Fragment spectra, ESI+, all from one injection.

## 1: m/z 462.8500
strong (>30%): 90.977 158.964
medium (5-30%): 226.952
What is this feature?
Likely salt cluster ion: C4H8O10Cl2Na6K+. Estimated probability 0.87. Eluted at 7.4 min.

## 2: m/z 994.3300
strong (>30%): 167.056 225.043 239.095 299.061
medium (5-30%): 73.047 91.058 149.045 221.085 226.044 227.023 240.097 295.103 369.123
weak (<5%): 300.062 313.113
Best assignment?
Likely siloxane background ion. Estimated probability 0.95. Eluted at 7.5 min.

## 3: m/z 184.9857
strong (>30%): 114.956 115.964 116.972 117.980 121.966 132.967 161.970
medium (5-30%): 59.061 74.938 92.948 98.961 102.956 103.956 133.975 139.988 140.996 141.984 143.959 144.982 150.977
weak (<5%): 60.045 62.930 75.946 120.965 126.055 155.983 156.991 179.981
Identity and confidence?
Likely inorganic or metal-containing ion. Estimated probability 0.80. Eluted at 7.5 min.

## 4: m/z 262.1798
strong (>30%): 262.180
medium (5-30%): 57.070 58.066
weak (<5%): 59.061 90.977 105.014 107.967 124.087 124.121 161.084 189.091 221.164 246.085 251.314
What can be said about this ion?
Best ion formula, uncertain: C16H24NO2+. Estimated probability 0.64. Eluted at 7.5 min.
Chance of each structure for C16H23NO2 [M+H]+: (2,2,6,6-tetramethylpiperidin-4-yl) benzoate, CC1(C)CC(OC(=O)c2ccccc2)CC(C)(C)N1, p=14%; not listed, p=86%
Annotated peaks: 57.070 C4H9+; 58.066 C3H8N+; 161.084 C10H11NO+•; 189.091 C12H13O2+; 262.180 C16H24NO2+ (precursor)

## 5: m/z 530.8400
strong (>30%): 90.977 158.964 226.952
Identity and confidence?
Likely salt cluster ion: C5H9O12Cl2Na7K+. Estimated probability 0.85. Eluted at 7.5 min.

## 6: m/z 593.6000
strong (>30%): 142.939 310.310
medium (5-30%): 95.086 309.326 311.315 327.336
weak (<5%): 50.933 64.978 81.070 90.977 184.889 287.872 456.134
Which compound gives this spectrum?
Composition C38H77N2O2+; not identified further. Estimated probability 1.00. Eluted at 7.5 min.
Annotated peaks: 95.086 C7H11+; 309.326 C20H41N2+; 310.310 C20H40NO+; 327.336 C20H43N2O+

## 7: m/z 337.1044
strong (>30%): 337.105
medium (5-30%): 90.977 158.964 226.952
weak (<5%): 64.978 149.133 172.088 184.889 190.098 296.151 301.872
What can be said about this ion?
Composition C18H18NaO5+; not identified further. This ion alone may not settle the call. Eluted at 7.5 min.

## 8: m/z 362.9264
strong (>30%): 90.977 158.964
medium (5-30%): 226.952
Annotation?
Likely salt cluster ion: C5H5O10Na6+. Estimated probability 0.94. Eluted at 7.5 min.

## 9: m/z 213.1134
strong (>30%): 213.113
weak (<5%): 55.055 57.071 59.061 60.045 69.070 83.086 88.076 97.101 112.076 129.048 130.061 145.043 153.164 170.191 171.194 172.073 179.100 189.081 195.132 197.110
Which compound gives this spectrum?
Best ion formula, uncertain: C12H13N4+. This ion alone may not settle the call. Eluted at 7.6 min.

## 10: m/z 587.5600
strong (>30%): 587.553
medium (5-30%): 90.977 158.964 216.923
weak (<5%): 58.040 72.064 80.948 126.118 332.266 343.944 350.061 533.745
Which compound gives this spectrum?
Likely inorganic or metal-containing ion. Estimated probability 0.65. Eluted at 7.6 min.

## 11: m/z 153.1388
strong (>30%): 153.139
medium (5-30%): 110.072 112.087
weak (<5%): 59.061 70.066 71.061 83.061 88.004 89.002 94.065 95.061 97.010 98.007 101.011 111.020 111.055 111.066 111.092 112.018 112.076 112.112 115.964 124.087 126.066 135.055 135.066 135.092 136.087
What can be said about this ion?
Best ion formula, uncertain: C9H17N2+. A better scan would help confirm this. Eluted at 7.6 min.

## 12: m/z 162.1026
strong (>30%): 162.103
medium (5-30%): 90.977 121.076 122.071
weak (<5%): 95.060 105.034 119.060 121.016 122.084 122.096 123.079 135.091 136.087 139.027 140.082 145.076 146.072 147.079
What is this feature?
Composition C9H12N3+; not identified further. Estimated probability 0.96. Eluted at 7.6 min.
Annotated peaks: 95.060 C5H7N2+; 119.060 C7H7N2+; 121.076 C7H9N2+; 122.071 C6H8N3+; 122.084 C7H10N2+•; 122.096 C8H12N+; 123.079 C6H9N3+•; 135.091 C8H11N2+; 136.087 C7H10N3+; 145.076 C9H9N2+; 146.072 C8H8N3+; 162.103 C9H12N3+ (precursor)

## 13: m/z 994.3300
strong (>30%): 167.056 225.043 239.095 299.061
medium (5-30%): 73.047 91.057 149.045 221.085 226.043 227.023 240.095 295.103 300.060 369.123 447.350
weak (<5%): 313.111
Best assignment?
Likely siloxane background ion. Estimated probability 0.95. Eluted at 7.6 min.

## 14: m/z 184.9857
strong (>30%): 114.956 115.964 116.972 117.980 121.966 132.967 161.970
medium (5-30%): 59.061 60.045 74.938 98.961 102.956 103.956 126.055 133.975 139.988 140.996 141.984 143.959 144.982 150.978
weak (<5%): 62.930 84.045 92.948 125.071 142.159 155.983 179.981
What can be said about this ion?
Likely inorganic or metal-containing ion. Estimated probability 0.80. Eluted at 7.6 min.

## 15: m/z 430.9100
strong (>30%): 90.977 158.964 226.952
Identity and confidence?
Likely inorganic or metal-containing ion. Estimated probability 0.80. Eluted at 7.7 min.

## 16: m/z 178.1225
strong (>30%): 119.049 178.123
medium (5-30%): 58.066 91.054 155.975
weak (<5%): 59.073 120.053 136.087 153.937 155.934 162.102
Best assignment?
C11H16NO+; most likely C11H15NO as [M+H]+. No structure assigned. A better scan would help confirm this. Estimated probability 0.89. Eluted at 7.7 min.
Annotated peaks: 58.066 C3H8N+; 91.054 C7H7+; 119.049 C8H7O+; 178.123 C11H16NO+ (precursor)

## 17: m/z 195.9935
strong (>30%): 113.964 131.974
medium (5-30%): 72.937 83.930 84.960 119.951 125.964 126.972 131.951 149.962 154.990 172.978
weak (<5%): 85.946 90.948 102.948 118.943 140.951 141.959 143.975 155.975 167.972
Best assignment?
Likely inorganic or metal-containing ion. Estimated probability 0.80. Eluted at 7.8 min.

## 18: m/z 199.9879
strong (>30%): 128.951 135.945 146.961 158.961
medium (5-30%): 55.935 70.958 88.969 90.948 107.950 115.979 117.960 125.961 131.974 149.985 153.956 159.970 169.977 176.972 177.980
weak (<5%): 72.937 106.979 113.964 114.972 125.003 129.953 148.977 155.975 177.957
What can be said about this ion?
Likely inorganic or metal-containing ion. Estimated probability 0.80. Eluted at 7.8 min.

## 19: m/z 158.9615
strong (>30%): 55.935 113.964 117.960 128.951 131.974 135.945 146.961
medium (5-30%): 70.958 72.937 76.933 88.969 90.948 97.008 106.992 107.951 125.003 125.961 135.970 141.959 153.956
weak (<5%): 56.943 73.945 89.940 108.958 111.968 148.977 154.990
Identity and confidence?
Likely inorganic or metal-containing ion. Estimated probability 0.80. Eluted at 7.8 min.

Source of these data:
Sample origin: Homo sapiens
Acquired on: Q Exactive
Extract: ethanol-water (9:1)
Time: day 2
Material: feces
Method: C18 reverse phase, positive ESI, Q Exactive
